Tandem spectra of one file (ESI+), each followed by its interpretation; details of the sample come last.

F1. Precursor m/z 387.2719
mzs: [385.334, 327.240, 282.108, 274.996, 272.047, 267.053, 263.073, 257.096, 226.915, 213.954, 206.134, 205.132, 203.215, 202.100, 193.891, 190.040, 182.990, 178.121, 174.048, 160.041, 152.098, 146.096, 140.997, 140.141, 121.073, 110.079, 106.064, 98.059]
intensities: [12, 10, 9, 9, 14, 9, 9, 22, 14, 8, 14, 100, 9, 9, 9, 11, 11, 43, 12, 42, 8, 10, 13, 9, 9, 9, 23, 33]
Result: Composition C20H36N4NaO2+; not identified further. This scan alone may not settle the call. Confidence 0.95. Elutes at 4.0 min.
Peak assignments: 327.240: C19H32N2NaO+ loss of CH4N2O; 178.121: C11H16NO+; 146.096: C10H12N+; 121.073: C5H10N2Na+; 106.064: C7H8N+

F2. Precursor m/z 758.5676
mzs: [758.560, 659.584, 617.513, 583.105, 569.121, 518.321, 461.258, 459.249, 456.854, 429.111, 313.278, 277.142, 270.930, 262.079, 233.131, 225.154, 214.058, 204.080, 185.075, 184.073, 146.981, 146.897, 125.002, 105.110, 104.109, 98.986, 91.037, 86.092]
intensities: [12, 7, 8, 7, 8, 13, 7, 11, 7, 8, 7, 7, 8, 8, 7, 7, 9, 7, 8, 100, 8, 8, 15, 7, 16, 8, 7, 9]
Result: Likely the lipid PC 34:2 (C42H80NO8P, [M+H]+). Confidence 0.74. Elutes at 6.7 min.
Peak assignments: 758.560: precursor; 617.513: C39H69O5+ loss of C3H12NO3P; 518.321: C26H49NO7P+; 459.249: C23H40O7P+; 277.142: C16H21O4+; 204.080: C15H10N+; 91.037: C3H7O3+

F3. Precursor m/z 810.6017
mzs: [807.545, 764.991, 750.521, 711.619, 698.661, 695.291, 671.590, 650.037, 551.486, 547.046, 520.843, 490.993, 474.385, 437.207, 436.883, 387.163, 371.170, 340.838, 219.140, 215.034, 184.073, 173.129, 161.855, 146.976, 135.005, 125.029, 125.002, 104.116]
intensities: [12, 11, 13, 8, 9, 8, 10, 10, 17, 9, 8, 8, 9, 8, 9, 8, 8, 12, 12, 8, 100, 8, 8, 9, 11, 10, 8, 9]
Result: Likely the lipid PC 38:4 (C46H84NO8P, [M+H]+). Confidence 0.74. Elutes at 7.0 min.
Peak assignments: 215.034: C12H7O4+

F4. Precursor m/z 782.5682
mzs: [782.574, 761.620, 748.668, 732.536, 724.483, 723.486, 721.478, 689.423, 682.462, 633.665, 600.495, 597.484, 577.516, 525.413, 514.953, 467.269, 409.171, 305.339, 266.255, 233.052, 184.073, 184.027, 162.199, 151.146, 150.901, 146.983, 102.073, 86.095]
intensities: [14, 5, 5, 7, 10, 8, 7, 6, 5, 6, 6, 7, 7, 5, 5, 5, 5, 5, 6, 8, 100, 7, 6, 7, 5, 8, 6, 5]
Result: Likely formula C44H80NO8P ([M+H]+, ion C44H81NO8P+). Confidence 0.90. Elutes at 7.7 min.
Peak assignments: 782.574: precursor; 724.483: C40H71NO8P+ loss of C4H10; 600.495: C38H66NO4+ loss of C6H15O4P; 577.516: C37H69O4+; 151.146: C11H19+; 146.983: C4H4O4P+; 86.095: C5H12N+

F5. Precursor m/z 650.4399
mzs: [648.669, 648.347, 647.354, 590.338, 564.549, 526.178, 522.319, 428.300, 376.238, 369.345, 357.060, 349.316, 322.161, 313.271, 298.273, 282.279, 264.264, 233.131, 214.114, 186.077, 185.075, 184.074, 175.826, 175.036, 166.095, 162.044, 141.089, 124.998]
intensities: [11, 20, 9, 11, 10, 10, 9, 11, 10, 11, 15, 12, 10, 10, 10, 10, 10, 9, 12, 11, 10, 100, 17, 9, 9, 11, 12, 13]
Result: A weak lead: PC 25:1;O, C33H64NO9P, [M+H]+. Elutes at 7.9 min.

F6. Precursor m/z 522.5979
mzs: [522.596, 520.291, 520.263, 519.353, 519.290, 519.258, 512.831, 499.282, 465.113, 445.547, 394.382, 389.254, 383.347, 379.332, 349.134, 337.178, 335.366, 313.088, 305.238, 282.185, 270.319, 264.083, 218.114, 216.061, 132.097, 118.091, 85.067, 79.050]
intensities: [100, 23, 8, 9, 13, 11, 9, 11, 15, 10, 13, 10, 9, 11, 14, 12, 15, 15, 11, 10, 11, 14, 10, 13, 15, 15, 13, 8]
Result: Ion formula probably C36H76N+. This scan alone may not settle the call. Some main peaks are unassigned, so the spectrum may be mixed. Elutes at 8.3 min.

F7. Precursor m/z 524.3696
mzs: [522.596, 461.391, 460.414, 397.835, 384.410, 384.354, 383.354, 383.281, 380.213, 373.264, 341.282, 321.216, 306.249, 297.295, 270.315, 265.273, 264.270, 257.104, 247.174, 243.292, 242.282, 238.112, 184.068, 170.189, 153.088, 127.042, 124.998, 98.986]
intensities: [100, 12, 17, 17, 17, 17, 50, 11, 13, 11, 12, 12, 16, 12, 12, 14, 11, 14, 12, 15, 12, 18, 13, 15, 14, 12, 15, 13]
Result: Ion formula probably C26H55NO7P+. Elutes at 8.5 min.

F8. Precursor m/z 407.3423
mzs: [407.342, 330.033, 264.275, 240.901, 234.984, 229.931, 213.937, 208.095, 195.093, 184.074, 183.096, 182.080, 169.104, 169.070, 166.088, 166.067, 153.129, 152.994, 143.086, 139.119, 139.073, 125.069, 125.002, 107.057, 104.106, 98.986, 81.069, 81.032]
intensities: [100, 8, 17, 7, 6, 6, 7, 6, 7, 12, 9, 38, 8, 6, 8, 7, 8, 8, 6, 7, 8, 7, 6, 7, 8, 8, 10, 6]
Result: Low-mass fragments fit 104.106 C5H14NO+. Elutes at 8.6 min.

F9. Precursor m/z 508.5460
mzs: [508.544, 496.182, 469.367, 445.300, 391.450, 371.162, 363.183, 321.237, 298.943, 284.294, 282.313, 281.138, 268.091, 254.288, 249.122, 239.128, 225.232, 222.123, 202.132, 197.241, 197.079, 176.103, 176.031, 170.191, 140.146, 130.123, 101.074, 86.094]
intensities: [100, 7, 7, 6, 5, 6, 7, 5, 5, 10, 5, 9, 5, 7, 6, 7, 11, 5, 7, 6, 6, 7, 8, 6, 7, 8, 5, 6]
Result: Ion formula probably C34H70NO+. This scan alone may not settle the call. Elutes at 8.9 min.

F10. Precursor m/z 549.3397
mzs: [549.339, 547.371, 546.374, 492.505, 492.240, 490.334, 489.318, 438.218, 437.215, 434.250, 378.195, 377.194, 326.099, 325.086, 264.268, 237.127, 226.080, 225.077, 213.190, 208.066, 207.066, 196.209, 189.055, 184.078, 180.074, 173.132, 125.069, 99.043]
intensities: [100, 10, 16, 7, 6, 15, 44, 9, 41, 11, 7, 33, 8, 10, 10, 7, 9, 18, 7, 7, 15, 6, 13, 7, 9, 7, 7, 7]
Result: Composition C29H50NaO8+; not identified further. This scan alone may not settle the call. Elutes at 8.9 min.

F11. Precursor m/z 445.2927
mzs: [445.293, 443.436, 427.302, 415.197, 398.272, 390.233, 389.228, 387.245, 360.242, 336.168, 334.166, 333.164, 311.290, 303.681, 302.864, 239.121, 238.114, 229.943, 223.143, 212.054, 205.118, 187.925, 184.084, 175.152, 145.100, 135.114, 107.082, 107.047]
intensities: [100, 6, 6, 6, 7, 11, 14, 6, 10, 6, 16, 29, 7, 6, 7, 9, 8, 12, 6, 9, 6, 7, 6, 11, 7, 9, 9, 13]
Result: Ion formula probably C25H42NaO5+. This ion alone may not settle the call. Elutes at 9.0 min.

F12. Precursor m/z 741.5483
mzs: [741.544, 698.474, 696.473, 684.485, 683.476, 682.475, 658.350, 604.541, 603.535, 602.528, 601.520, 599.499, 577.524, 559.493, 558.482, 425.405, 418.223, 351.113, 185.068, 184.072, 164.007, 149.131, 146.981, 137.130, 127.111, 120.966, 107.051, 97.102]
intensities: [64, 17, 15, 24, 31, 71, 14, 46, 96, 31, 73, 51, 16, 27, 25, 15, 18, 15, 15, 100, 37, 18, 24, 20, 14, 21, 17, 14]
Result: Ion formula probably C39H79N2NaO7P+. This scan alone may not settle the call. Confidence 0.70. Elutes at 9.1 min.
Peak assignments: 741.544: precursor; 682.475: C36H70NNaO7P+ loss of C3H9N; 602.528: C35H73NO4P+ loss of C4H6NNaO3; 164.007: C2H8NNaO4P+; 149.131: C11H17+; 146.981: C2H5NaO4P+; 127.111: C8H15O+; 97.102: C7H13+

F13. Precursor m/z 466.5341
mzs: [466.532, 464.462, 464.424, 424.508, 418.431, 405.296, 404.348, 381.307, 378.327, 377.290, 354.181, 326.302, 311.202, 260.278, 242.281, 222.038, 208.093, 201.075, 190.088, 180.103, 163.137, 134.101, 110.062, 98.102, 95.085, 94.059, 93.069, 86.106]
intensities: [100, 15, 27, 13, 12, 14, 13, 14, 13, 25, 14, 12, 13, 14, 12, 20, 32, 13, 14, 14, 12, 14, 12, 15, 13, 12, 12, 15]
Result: Ion formula probably C32H68N+. This scan alone may not settle the call. Some main peaks are unassigned, so the spectrum may be mixed. Elutes at 9.7 min.

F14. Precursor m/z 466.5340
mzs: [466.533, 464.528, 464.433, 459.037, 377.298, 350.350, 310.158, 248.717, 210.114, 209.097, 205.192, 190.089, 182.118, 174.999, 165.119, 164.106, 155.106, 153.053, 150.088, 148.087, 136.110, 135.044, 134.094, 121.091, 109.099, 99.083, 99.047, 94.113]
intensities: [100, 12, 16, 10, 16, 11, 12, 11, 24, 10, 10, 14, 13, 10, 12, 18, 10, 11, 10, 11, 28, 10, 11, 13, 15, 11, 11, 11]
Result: Ion formula probably C32H68N+. Some main peaks are unassigned, so the spectrum may be mixed. Elutes at 9.7 min.

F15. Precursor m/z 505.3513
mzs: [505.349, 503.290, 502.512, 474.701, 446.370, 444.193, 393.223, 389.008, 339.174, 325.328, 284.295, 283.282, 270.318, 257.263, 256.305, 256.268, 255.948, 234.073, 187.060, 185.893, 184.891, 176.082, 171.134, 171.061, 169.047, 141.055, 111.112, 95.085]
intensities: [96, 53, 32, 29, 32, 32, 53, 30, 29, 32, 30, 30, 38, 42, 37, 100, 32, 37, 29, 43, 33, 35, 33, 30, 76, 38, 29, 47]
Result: Ion formula probably C30H49O6+. Some main peaks are unassigned, so the spectrum may be mixed. Elutes at 10.2 min.

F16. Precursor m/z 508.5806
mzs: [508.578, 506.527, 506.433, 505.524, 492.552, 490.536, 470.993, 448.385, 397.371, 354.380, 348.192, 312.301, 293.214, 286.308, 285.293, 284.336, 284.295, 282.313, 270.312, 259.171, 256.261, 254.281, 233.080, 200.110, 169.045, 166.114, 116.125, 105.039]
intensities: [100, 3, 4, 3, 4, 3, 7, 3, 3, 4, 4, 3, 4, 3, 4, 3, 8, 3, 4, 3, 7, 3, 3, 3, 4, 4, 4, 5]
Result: Ion formula probably C35H74N+. This scan alone may not settle the call. Elutes at 10.4 min.

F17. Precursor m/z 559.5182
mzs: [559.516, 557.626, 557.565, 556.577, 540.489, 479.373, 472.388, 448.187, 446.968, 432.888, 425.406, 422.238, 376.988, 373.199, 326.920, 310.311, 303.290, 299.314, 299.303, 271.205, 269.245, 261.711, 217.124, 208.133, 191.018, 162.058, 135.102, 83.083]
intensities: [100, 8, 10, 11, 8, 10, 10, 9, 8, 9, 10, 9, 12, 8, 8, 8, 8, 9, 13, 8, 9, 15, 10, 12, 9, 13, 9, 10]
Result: Ion formula probably C34H68N2NaO2+. This ion alone may not settle the call. Elutes at 10.4 min.

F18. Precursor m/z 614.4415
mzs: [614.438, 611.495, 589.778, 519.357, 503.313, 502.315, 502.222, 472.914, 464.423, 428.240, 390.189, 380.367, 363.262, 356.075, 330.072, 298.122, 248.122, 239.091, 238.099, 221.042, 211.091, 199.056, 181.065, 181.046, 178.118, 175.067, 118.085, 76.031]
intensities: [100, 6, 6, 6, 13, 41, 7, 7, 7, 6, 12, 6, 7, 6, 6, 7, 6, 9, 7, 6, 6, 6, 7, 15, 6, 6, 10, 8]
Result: Low-mass fragments fit 118.085 C5H12NO2+. Elutes at 10.5 min.

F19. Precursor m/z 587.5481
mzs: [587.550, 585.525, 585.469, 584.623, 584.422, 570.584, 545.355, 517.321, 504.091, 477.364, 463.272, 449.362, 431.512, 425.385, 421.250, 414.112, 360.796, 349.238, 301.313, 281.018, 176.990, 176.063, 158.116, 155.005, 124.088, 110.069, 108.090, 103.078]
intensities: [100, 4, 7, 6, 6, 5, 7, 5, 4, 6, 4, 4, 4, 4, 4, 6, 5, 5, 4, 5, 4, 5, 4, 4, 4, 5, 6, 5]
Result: Ion formula probably C36H72N2NaO2+. This ion alone may not settle the call. Elutes at 10.7 min.

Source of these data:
Study organism: Homo sapiens
MS platform: maXis
Preparation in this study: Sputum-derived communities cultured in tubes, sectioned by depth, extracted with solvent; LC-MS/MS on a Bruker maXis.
Material: sputum culture section
Treatment: untreated
Title: 3D WinCF Tubes
